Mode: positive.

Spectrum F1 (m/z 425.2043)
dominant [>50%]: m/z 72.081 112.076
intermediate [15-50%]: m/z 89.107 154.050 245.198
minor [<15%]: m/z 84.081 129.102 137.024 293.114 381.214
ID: Low-mass fragments fit 154.050 C7H8NO3+, 129.102 C6H13N2O+, 112.076 C6H10NO+, 89.107 C4H13N2+, 84.081 C5H10N+, 72.081 C4H10N+. Ranked ion formulas (unconfirmed): C19H29N4O7+ (score 0.41, explains 100%). tR 2.5 min.

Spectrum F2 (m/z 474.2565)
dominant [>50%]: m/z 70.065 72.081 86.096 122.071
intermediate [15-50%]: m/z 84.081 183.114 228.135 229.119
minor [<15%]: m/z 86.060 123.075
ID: Best ion formula, uncertain: C20H36N5O8+. Another ion of the same compound would help confirm this. tR 2.5 min.
Peak formulas, by exact mass: 70.065 C4H8N+; 72.081 C4H10N+; 84.081 C5H10N+; 86.060 C4H8NO+; 86.096 C5H12N+; 122.071 C6H8N3+; 183.114 C9H15N2O2+; 228.135 C10H18N3O3+; 229.119 C10H17N2O4+

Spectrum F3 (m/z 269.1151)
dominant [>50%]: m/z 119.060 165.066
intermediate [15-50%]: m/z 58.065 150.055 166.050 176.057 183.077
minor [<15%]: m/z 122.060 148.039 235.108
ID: Ion formula C13H13N6O+; adduct and structure open. This scan alone may not settle the call. tR 2.5 min.

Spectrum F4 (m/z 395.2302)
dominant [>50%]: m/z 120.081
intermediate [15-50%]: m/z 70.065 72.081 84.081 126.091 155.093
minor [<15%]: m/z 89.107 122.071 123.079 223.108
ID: Low-mass fragments fit 155.093 C6H11N4O+, 126.091 C7H12NO+, 122.071 C6H8N3+, 120.081 C8H10N+, 89.107 C4H13N2+, 84.081 C5H10N+, 72.081 C4H10N+, 70.065 C4H8N+. Ranked ion formulas (unconfirmed): C19H31N4O5+ (score 0.21, explains 100%). tR 2.5 min.

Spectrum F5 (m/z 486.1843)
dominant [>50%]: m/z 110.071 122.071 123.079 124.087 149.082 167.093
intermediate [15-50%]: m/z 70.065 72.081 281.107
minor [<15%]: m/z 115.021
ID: Low-mass fragments fit 167.093 C7H11N4O+, 149.082 C7H9N4+, 124.087 C6H10N3+, 122.071 C6H8N3+, 110.071 C5H8N3+, 72.081 C4H10N+, 70.065 C4H8N+. Ranked ion formulas (unconfirmed): C20H32N5O5S2+ (score 0.08, explains 100%). tR 2.6 min.

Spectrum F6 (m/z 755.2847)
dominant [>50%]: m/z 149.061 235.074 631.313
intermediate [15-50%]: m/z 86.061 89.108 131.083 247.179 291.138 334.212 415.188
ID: Low-mass fragments fit 89.108 C4H13N2+, 86.061 C4H8NO+. tR 2.6 min.

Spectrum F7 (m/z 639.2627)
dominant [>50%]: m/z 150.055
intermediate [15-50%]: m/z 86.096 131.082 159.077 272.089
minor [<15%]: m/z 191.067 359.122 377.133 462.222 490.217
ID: Best ion formula, uncertain: C27H39N6O12+. Another ion of the same compound would help confirm this. tR 2.6 min.
Peak formulas, by exact mass: 86.096 C5H12N+; 131.082 C5H11N2O2+; 150.055 C8H8NO2+; 159.077 C6H11N2O3+; 191.067 C6H11N2O5+

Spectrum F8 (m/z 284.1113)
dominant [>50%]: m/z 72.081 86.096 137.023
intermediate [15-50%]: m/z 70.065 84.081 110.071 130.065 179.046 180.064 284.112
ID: Low-mass fragments fit 130.065 C9H8N+, 110.071 C5H8N3+, 86.096 C5H12N+, 84.081 C5H10N+, 72.081 C4H10N+, 70.065 C4H8N+. tR 2.6 min.

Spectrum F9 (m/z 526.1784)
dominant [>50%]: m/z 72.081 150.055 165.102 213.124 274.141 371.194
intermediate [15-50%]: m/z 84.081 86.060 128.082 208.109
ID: Low-mass fragments fit 165.102 C9H13N2O+, 128.082 C5H10N3O+, 86.060 C4H8NO+, 84.081 C5H10N+, 72.081 C4H10N+. Ranked ion formulas (unconfirmed): C21H28N5O11+ (score 0.10, explains 96%). tR 2.6 min.

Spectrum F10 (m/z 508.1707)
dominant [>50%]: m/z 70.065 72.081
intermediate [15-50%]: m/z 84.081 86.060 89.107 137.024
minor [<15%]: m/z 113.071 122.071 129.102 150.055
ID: Best ion formula, uncertain: C22H30N5O5S2+. tR 2.6 min.
Peak formulas, by exact mass: 70.065 C4H8N+; 72.081 C4H10N+; 84.081 C5H10N+; 86.060 C4H8NO+; 89.107 C4H13N2+; 113.071 C5H9N2O+; 122.071 C6H8N3+; 129.102 C6H13N2O+; 137.024 C7H5O3+; 150.055 C8H8NO2+

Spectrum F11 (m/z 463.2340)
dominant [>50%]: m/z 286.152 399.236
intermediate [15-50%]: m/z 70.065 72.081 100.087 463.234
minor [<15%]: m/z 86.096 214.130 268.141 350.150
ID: Best ion formula, uncertain: C18H35N6O6S+. tR 2.6 min.
Peak formulas, by exact mass: 70.065 C4H8N+; 72.081 C4H10N+; 86.096 C5H12N+; 100.087 C4H10N3+; 214.130 C8H16N5O2+; 268.141 C11H18N5O3+; 286.152 C11H20N5O4+; 350.150 C12H24N5O5S+; 399.236 C17H31N6O5+ (CH4OS lost); 463.234 C18H35N6O6S+ precursor

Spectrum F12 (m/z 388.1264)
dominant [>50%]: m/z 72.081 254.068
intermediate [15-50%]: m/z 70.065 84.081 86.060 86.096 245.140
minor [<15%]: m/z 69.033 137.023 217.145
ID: Low-mass fragments fit 86.096 C5H12N+, 86.060 C4H8NO+, 84.081 C5H10N+, 72.081 C4H10N+, 70.065 C4H8N+, 69.033 C4H5O+. tR 2.6 min.

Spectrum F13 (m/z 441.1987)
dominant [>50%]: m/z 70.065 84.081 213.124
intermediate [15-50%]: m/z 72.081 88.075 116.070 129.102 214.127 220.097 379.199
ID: Best ion formula, uncertain: C19H29N4O8+. tR 2.6 min.
Peak formulas, by exact mass: 70.065 C4H8N+; 72.081 C4H10N+; 84.081 C5H10N+; 88.075 C4H10NO+; 116.070 C5H10NO2+; 129.102 C6H13N2O+; 213.124 C10H17N2O3+; 220.097 C12H14NO3+; 379.199 C18H27N4O5+ (CH2O3 lost)

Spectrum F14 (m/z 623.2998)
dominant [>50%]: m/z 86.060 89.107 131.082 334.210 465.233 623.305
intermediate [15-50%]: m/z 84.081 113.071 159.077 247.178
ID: Low-mass fragments fit 159.077 C6H11N2O3+, 131.082 C5H11N2O2+, 113.071 C5H9N2O+, 89.107 C4H13N2+, 86.060 C4H8NO+, 84.081 C5H10N+. tR 2.6 min.

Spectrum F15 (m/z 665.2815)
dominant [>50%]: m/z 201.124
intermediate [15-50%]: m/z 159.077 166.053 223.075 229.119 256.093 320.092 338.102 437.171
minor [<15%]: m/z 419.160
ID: Likely formula C26H44N6O12S ([M+H]+, ion C26H45N6O12S+). This scan alone may not settle the call. tR 2.6 min.
Peak formulas, by exact mass: 159.077 C6H11N2O3+; 166.053 C5H12NO3S+; 201.124 C9H17N2O3+; 229.119 C10H17N2O4+; 256.093 C10H14N3O5+

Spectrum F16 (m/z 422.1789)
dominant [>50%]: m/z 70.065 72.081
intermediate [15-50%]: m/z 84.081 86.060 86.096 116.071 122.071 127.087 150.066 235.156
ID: Low-mass fragments fit 127.087 C6H11N2O+, 122.071 C6H8N3+, 116.071 C5H10NO2+, 86.096 C5H12N+, 86.060 C4H8NO+, 84.081 C5H10N+, 72.081 C4H10N+, 70.065 C4H8N+. Ranked ion formulas (unconfirmed): C17H24N7O6+ (score 0.08, explains 97%). tR 2.7 min.

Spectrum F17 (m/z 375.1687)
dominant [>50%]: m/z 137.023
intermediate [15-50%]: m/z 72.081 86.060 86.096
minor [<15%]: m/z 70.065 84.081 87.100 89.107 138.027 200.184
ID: Low-mass fragments fit 89.107 C4H13N2+, 86.096 C5H12N+, 86.060 C4H8NO+, 84.081 C5H10N+, 72.081 C4H10N+, 70.065 C4H8N+. Ranked ion formulas (unconfirmed): C16H28N2O6P+ (score 0.36, explains 92%). tR 2.7 min.

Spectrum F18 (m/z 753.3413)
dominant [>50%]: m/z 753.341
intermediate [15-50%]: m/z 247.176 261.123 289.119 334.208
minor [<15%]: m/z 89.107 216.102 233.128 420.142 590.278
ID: Low-mass fragments fit 89.107 C4H13N2+. Ranked ion formulas (unconfirmed): C44H45N6O6+ (score 0.15, explains 100%). tR 2.7 min.

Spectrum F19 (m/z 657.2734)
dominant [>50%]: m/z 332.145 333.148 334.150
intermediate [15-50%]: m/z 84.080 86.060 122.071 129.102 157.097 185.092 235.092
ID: Likely formula C27H40N6O13 ([M+H]+, ion C27H41N6O13+). This scan alone may not settle the call. tR 2.7 min.
Possible structures for C27H40N6O13 [M+H]+ (probability): CC(C)C(NC(=O)C(CC(=O)O)NC(=O)C1CCC(=O)N1)C(=O)N1CCCC1C(=O)NC(CO)C(=O)NC(CCC(=O)O)C(=O)O (in silico), p=0.18; not listed, p=0.82
Peak formulas, by exact mass: 84.080 C5H10N+; 86.060 C4H8NO+; 122.071 C6H8N3+; 129.102 C6H13N2O+; 157.097 C7H13N2O2+; 185.092 C8H13N2O3+; 235.092 C8H15N2O6+; 332.145 C13H22N3O7+; 333.148 C22H21O3+

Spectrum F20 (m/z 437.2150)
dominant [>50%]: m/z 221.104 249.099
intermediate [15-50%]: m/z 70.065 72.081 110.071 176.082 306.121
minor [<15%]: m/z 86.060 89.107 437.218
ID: Likely formula C19H28N6O6 ([M+H]+, ion C19H29N6O6+). Likely class: Polypeptides. tR 2.7 min.
Peak formulas, by exact mass: 70.065 C4H8N+; 72.081 C4H10N+; 86.060 C4H8NO+; 89.107 C4H13N2+; 110.071 C5H8N3+; 176.082 C9H10N3O+; 221.104 C10H13N4O2+; 437.218 C19H29N6O6+ precursor

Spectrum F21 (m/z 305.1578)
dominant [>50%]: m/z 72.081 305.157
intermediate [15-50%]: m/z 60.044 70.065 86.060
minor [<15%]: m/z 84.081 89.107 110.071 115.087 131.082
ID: Low-mass fragments fit 131.082 C5H11N2O2+, 115.087 C5H11N2O+, 110.071 C5H8N3+, 89.107 C4H13N2+, 86.060 C4H8NO+, 84.081 C5H10N+, 72.081 C4H10N+, 70.065 C4H8N+, 60.044 C2H6NO+. Ranked ion formulas (unconfirmed): C10H21N6O5+ (score 0.14, explains 97%). tR 2.7 min.

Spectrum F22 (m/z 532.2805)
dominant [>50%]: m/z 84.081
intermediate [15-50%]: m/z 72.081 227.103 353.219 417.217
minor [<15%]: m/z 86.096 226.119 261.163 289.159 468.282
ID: Low-mass fragments fit 86.096 C5H12N+, 84.081 C5H10N+, 72.081 C4H10N+. tR 2.7 min.

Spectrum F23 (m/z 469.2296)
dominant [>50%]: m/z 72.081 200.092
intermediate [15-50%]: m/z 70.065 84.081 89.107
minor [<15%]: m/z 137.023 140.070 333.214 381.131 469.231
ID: Best ion formula, uncertain: C21H33N4O8+. This spectrum alone may not be enough to confirm it. tR 2.7 min.
Peak formulas, by exact mass: 70.065 C4H8N+; 72.081 C4H10N+; 84.081 C5H10N+; 89.107 C4H13N2+; 137.023 C7H5O3+; 140.070 C7H10NO2+; 200.092 C9H14NO4+; 333.214 C14H29N4O5+; 381.131 C17H21N2O8+ (C4H12N2 lost); 469.231 C21H33N4O8+ precursor

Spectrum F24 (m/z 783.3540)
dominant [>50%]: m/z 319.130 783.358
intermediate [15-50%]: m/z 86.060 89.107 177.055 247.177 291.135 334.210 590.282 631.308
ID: Low-mass fragments fit 89.107 C4H13N2+, 86.060 C4H8NO+. tR 2.7 min.

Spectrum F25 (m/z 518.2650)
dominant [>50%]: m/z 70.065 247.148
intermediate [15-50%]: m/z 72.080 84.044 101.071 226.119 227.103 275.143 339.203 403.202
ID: Low-mass fragments fit 101.071 C4H9N2O+, 84.044 C4H6NO+, 72.080 C4H10N+, 70.065 C4H8N+. tR 2.7 min.

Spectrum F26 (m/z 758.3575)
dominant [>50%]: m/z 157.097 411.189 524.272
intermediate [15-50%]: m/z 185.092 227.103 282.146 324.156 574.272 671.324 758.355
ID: Best ion formula, uncertain: C32H52N7O14+. tR 2.7 min.
Peak formulas, by exact mass: 157.097 C7H13N2O2+; 185.092 C8H13N2O3+; 227.103 C10H15N2O4+; 574.272 C24H40N5O11+; 671.324 C29H47N6O12+ (C3H5NO2 lost); 758.355 C32H52N7O14+ precursor

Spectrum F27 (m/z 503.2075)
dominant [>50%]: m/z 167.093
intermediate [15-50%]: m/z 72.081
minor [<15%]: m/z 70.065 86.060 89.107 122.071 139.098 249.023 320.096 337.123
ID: Low-mass fragments fit 167.093 C7H11N4O+, 139.098 C6H11N4+, 122.071 C6H8N3+, 72.081 C4H10N+, 70.065 C4H8N+. tR 2.8 min.

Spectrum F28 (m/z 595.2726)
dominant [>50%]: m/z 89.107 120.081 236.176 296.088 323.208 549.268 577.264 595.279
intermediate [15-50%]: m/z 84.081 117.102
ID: Mass differences fit CH2O2 to 549.268. Low-mass fragments fit 120.081 C8H10N+, 117.102 C5H13N2O+, 89.107 C4H13N2+, 84.081 C5H10N+. tR 2.8 min.

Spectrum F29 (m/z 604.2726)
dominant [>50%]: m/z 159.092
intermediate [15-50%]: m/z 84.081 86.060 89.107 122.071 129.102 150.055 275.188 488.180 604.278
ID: Low-mass fragments fit 159.092 C10H11N2+, 129.102 C6H13N2O+, 122.071 C6H8N3+, 89.107 C4H13N2+, 86.060 C4H8NO+, 84.081 C5H10N+. tR 2.8 min.

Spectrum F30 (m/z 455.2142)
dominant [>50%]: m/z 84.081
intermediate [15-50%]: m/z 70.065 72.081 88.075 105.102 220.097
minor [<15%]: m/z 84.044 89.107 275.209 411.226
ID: Likely formula C20H30N4O8 ([M+H]+, ion C20H31N4O8+). This scan alone may not settle the call. tR 2.8 min.
Possible structures for C20H30N4O8 [M+H]+ (probability): CC(C)C(NC(=O)C1CCCN1C(=O)C(CCC(=O)O)NC(=O)C1CCC(=O)N1)C(=O)O (in silico), p=0.16; not listed, p=0.84
Peak formulas, by exact mass: 70.065 C4H8N+; 72.081 C4H10N+; 84.044 C4H6NO+; 84.081 C5H10N+; 88.075 C4H10NO+; 89.107 C4H13N2+; 105.102 C4H13N2O+; 220.097 C12H14NO3+; 275.209 C12H27N4O3+; 411.226 C19H31N4O6+ (CO2 lost)

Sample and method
Sample origin: Burkholderia
Acquired on: Orbitrap ID-X
Study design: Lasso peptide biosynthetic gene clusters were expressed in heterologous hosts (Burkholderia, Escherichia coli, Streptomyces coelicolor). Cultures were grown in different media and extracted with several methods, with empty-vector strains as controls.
Method: Orbitrap ID-X LC-MS/MS
Extract: XAD resin
Dataset: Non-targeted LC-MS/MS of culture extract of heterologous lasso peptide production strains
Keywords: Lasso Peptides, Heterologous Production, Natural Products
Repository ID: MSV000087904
